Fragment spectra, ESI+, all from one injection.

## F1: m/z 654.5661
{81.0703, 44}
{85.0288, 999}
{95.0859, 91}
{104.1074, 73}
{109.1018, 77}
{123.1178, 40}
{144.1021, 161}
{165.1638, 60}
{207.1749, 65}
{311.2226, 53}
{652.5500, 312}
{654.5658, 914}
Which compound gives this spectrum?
Tentative formulas, best first: C39H76NO6+ (score 0.71, explains 100%). Assuming C39H76NO6+: fragments: 311.2226 C18H31O4+, 207.1749 C14H23O+, 165.1638 C12H21+, 123.1178 C9H15+, 109.1018 C8H13+, 95.0859 C7H11+, 85.0288 C4H5O2+, 81.0703 C6H9+. Observed at 21.6 min.

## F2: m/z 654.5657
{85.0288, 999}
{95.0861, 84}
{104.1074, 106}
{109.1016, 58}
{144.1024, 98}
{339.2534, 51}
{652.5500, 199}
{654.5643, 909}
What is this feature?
Tentative formulas, best first: C39H76NO6+ (score 0.56, explains 100%). Assuming C39H76NO6+: fragments: 339.2534 C20H35O4+, 109.1016 C8H13+, 95.0861 C7H11+, 85.0288 C4H5O2+. Observed at 21.6 min.

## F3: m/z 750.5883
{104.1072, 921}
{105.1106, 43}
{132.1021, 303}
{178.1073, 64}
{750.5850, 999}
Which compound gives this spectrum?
Tentative formulas, best first: C44H80NO8+ (score 0.85, explains 87%). The first would be C44H79NO8 as [M+H]+. Assuming C44H80NO8+: fragments: 178.1073 C7H16NO4+, 132.1021 C6H14NO2+, 104.1072 C5H14NO+. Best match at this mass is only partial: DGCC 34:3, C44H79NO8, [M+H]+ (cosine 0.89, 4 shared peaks). Observed at 21.7 min.

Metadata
Organism or sample type: Orbicella faveolata
MS platform: impact II
Preparation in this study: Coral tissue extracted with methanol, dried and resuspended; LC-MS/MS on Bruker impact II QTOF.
Material: coral tissue extract
Setting: Looe
Health: healthy (SCTLD absent)
Time: Summer
Data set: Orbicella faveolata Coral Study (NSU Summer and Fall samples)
